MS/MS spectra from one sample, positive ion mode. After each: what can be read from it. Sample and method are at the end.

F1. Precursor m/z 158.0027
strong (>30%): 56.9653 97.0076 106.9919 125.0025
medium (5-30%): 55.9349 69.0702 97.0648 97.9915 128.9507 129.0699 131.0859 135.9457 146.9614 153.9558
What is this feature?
No confident formula. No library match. tR 2.6 min.

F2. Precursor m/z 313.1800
strong (>30%): 84.9598 91.0543 [C7H7+] 105.0333 [C7H5O+] 131.0855 [C10H11+] 133.0649 [C9H9O+] 192.9109 248.9009 266.9104
medium (5-30%): 57.0705 [C4H9+] 95.0855 [C7H11+] 117.0697 [C9H9+] 119.0855 [C9H11+] 165.0910 [C10H13O2+] 210.9219
Identity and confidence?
Likely formula C20H24O3 ([M+H]+, ion C20H25O3+). tR 4.3 min.

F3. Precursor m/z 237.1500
strong (>30%): 109.0648 [C7H9O+] 191.1430 [C13H19O+ (loss of CH2O2)] 219.1382 [C14H19O2+ (loss of H2O)]
medium (5-30%): 57.0703 [C4H9+] 81.0701 [C6H9+] 91.0543 [C7H7+] 95.0852 [C7H11+] 105.0334 [C7H5O+] 109.1014 [C8H13+] 121.0651 [C8H9O+] 172.9524 193.1591 [C13H21O+ (loss of CO2)] 219.1181 237.1488 [C14H21O3+ (precursor)]
What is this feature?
Likely formula C14H20O3 ([M+H]+, ion C14H21O3+). tR 4.3 min.

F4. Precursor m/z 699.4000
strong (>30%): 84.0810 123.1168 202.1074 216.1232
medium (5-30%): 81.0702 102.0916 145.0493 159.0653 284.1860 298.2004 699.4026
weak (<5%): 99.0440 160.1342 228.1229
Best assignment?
By mass alone: 123.1168 C9H15+, 84.0810 C5H10N+, 81.0702 C6H9+. Possible markers: 84.0810 (lysine or pipecolate immonium). No confident formula. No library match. tR 2.4 min.

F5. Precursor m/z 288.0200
strong (>30%): 108.0444 [C6H6NO+] 156.0114 [C6H6NO2S+]
medium (5-30%): 92.0495 [C6H6N+] 157.0150 158.0068
weak (<5%): 68.0498 [C4H6N+] 109.0477 110.0600 [C6H8NO+] 132.0137 288.0199 [C10H11ClN3O3S+ (precursor)]
Best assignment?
[M+H]+ of C10H10ClN3O3S; best candidate, uncertain: Cc1onc(NS(=O)(=O)c2ccc(N)cc2)c1Cl. tR 2.4 min.
Possible structures for C10H10ClN3O3S [M+H]+ (probability): Cc1onc(NS(=O)(=O)c2ccc(N)cc2)c1Cl: 67%; not listed: 33%

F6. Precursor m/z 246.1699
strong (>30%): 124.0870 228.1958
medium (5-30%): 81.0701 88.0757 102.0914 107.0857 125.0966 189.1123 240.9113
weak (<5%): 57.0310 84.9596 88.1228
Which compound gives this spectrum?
Tentative composition C12H24NO4+. tR 3.0 min.

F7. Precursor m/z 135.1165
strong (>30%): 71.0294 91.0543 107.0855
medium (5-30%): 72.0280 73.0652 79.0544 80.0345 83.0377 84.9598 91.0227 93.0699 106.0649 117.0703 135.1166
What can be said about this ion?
Ion formula C10H15+; adduct and structure open. tR 3.3 min.

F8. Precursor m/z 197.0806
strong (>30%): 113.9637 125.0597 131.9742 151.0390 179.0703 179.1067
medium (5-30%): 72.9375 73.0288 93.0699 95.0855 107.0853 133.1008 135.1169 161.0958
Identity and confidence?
Tentative composition C10H13O4+. tR 4.0 min.

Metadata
Acquired on: Q Exactive
Run type: blank
Method: C18 positive ESI, Q Exactive
Data set: Amerindians UrbanizationGradient
Keywords: feces, urine, skin, urban
